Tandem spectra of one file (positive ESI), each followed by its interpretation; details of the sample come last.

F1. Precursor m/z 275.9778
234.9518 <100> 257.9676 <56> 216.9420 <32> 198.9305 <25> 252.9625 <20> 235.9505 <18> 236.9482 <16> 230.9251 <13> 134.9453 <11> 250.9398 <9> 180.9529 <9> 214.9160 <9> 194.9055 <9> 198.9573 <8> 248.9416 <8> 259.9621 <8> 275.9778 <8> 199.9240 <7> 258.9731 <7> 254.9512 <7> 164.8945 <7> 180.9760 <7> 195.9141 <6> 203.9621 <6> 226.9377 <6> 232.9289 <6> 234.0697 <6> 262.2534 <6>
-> Reads as inorganic or metal-containing ion. Estimated probability 0.80. tR 418 s.

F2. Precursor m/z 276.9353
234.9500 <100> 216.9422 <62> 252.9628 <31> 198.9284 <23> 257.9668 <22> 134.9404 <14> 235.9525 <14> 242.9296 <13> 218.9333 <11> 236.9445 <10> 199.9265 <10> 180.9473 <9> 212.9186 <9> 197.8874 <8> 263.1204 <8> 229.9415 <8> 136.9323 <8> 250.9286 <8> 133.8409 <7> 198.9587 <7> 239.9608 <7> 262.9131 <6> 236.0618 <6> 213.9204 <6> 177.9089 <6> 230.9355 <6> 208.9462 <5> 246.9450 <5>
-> Reads as inorganic or metal-containing ion. Estimated probability 0.80. tR 422 s.

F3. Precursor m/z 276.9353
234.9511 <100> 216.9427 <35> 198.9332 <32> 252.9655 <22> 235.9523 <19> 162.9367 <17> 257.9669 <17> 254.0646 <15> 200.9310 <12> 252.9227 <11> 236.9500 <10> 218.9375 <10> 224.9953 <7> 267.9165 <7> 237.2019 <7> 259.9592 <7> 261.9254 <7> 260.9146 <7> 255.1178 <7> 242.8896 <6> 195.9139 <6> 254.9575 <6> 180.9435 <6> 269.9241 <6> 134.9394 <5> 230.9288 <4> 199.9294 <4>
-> Reads as inorganic or metal-containing ion. Estimated probability 0.80. tR 447 s.

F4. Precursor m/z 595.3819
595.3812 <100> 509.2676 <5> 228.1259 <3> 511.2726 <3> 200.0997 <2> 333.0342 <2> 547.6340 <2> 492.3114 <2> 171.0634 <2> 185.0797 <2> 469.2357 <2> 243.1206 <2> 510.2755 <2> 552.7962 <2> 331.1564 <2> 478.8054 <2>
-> Tentative composition C33H55O9+. A better scan would help confirm this. tR 466 s.

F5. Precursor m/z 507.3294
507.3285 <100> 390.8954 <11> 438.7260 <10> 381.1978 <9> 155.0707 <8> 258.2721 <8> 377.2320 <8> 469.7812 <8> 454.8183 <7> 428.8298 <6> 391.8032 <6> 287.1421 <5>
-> Tentative composition C29H47O7+. A better scan would help confirm this. tR 468 s.

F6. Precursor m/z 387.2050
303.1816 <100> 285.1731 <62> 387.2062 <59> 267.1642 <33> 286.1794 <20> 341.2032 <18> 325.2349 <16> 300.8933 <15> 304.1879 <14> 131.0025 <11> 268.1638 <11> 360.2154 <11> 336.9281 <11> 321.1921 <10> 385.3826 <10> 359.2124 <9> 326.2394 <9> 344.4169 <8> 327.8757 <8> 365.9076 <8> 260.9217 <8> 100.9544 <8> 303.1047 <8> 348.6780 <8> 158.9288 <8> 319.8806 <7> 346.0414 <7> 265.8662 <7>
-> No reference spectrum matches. Tentative formulas, best first: C17H31N4O4S+ 0.10. Neutral losses: CH2O2 to 341.2032. tR 484 s.

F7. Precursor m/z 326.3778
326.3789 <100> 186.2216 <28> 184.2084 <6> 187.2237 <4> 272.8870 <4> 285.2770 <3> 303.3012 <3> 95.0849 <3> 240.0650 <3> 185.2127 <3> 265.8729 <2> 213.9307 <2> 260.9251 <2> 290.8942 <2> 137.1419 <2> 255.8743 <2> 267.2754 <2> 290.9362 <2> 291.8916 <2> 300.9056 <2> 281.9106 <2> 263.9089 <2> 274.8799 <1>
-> [M]+ of C22H48N; probably Didecyl-dimethylammonium, CCCCCCCCCC[N+](C)(C)CCCCCCCCCC or a near isomer. Class: Organonitrogen compounds. Estimated probability 0.85. tR 507 s.
Peaks: 184.2084 C12H26N+ (C10H22 lost); 186.2216 C12H28N+ (C10H20 lost); 326.3789 C22H48N+ precursor
Candidates for C22H48N [M]+, with the chance of each: Didecyl-dimethylammonium, CCCCCCCCCC[N+](C)(C)CCCCCCCCCC: 0.33; other: 0.67

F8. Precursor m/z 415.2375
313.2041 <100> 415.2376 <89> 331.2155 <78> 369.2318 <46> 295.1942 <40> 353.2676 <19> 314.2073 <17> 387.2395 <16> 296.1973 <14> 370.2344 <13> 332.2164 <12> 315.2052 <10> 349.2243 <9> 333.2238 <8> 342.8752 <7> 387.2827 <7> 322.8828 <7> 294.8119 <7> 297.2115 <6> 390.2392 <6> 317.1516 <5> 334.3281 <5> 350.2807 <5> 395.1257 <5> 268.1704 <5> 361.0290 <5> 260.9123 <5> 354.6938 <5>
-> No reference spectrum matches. Tentative formulas, best first: C19H35N4O4S+ 0.12. Neutral losses: CH2O2 to 369.2318. tR 542 s.

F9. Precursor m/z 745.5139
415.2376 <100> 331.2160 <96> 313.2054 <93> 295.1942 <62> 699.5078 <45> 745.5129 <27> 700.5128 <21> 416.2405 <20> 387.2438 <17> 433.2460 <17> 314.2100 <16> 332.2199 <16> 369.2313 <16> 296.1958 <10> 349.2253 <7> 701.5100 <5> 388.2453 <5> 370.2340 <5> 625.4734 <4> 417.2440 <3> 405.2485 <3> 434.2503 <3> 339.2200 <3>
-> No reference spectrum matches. Tentative formulas, best first: C46H69N2O6+ 0.13. Neutral losses: CH2O2 to 699.5078. tR 551 s.

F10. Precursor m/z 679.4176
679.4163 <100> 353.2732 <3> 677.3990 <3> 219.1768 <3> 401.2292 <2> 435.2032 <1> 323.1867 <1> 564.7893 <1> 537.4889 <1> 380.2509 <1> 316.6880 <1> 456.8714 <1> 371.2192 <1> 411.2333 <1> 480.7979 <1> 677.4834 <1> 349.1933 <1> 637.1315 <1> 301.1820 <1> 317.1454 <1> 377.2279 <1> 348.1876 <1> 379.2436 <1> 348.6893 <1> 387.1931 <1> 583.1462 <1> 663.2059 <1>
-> [M+Na]+ of C39H60O8; best candidate, uncertain: CC(C)(C)c1cc(CCC(=O)OCC(CO)(CO)COC(=O)CCc2cc(C(C)(C)C)c(O)c(C(C)(C)C)c2)cc(C(C)(C)C)c1O. Class: Benzene and substituted derivatives. Another ion of the same compound would help confirm this. Estimated probability 0.54. tR 568 s.
Peaks: 219.1768 C15H23O+; 301.1820 C19H25O3+; 353.2732 C21H37O4+; 377.2279 C20H34NaO5+; 379.2436 C20H36NaO5+; 387.1931 C24H28NaO3+; 411.2333 C20H36NaO7+; 679.4163 C39H60NaO8+ precursor

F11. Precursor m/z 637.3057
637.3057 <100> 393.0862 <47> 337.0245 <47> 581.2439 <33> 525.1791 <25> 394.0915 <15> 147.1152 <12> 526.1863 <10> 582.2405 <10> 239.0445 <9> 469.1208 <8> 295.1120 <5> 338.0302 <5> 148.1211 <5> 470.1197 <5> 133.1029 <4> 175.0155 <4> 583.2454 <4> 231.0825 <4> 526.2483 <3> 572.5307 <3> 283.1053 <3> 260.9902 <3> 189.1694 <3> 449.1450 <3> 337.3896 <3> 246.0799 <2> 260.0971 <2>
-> Tentative composition C33H51O8P2+. Estimated probability 0.58. tR 579 s.
Peaks: 133.1029 C10H13+; 175.0155 C6H8O4P+; 231.0825 C17H11O+; 260.9902 C5H11O8P2+; 393.0862 C15H23O8P2+; 449.1450 C19H31O8P2+ (C14H20 lost); 469.1208 C21H27O8P2+ (C12H24 lost); 525.1791 C25H35O8P2+ (C8H16 lost); 581.2439 C29H43O8P2+ (C4H8 lost); 637.3057 C33H51O8P2+ precursor
Candidates for C33H50O8P2 [M+H]+, with the chance of each: CC(C)(C)c1ccc(OP2(=O)OCC3(CO2)COP(=O)(Oc2ccc(C(C)(C)C)cc2C(C)(C)C)OC3)c(C(C)(C)C)c1: 0.47; other: 0.53

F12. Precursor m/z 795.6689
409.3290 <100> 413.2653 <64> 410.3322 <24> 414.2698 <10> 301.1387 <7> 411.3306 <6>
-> Tentative composition C46H92NaO8+. Estimated probability 0.66. tR 661 s.

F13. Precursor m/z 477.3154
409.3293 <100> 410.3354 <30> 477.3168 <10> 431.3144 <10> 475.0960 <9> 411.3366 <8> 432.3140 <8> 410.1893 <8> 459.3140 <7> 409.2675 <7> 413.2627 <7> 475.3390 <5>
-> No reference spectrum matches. Tentative formulas, best first: C28H46O4P+ 0.18. tR 662 s.

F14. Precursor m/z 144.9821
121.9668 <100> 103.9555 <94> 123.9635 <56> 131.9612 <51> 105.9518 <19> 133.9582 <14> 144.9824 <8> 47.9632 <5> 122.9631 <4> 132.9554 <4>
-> Reads as inorganic or metal-containing ion. Estimated probability 0.80. tR 681 s.

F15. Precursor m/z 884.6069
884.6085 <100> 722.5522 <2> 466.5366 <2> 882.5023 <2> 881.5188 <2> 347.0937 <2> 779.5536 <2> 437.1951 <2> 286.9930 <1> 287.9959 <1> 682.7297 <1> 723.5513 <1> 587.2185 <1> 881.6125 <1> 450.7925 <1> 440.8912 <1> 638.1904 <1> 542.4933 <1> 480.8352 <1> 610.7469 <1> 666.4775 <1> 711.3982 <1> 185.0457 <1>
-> Tentative composition C46H87NNaO13+. A better scan would help confirm this. tR 690 s.

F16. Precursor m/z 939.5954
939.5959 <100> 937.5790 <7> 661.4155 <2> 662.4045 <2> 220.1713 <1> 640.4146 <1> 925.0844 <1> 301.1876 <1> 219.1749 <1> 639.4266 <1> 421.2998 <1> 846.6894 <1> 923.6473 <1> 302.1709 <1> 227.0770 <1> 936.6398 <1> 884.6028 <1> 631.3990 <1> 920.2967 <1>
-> Tentative composition C56H84NaO10+. A better scan would help confirm this. tR 691 s.

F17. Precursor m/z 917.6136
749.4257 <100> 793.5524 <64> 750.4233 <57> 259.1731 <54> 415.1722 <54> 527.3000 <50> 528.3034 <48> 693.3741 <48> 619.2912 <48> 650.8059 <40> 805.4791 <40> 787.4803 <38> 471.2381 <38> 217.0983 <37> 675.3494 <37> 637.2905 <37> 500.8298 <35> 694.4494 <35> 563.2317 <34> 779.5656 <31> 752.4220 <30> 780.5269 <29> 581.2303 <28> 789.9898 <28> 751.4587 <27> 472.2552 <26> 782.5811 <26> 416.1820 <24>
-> [M+H]+ of C56H84O10; best candidate, uncertain: CC(C)(C)c1cc(CCC(=O)OCC(CO)(COC(=O)CCc2cc(C(C)(C)C)c(O)c(C(C)(C)C)c2)COC(=O)CCc2cc(C(C)(C)C)c(O)c(C(C)(C)C)c2)cc(C(C)(C)C)c1O. A better scan would help confirm this. Estimated probability 0.60. tR 693 s.
Peaks: 527.3000 C31H43O7+; 563.2317 C32H35O9+; 619.2912 C36H43O9+; 675.3494 C40H51O9+; 749.4257 C44H61O10+ (C12H24 lost); 787.4803 C48H67O9+ (C8H18O lost)
Candidates for C56H84O10 [M+H]+, with the chance of each: CC(C)(C)c1cc(CCC(=O)OCC(CO)(COC(=O)CCc2cc(C(C)(C)C)c(O)c(C(C)(C)C)c2)COC(=O)CCc2cc(C(C)(C)C)c(O)c(C(C)(C)C)c2)cc(C(C)(C)C)c1O: 0.60; other: 0.40

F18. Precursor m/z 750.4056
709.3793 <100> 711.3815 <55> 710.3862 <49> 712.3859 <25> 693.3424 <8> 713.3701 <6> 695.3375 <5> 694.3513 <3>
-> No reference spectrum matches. Tentative formulas, best first: C39H60NO13+ 0.19. tR 700 s.

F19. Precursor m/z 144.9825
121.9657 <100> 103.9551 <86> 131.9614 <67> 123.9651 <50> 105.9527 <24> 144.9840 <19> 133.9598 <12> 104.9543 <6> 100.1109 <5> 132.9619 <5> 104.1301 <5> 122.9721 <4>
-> Reads as inorganic or metal-containing ion. Estimated probability 0.80. tR 745 s.

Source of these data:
Mass spectrometer: maXis
Time: month 3 (visit 3)
Clinical group: chronic periodontitis
Method: C18 reversed-phase UPLC, maXis Q-TOF, positive ESI
Project: Periodontitis
Keywords: periodontitis
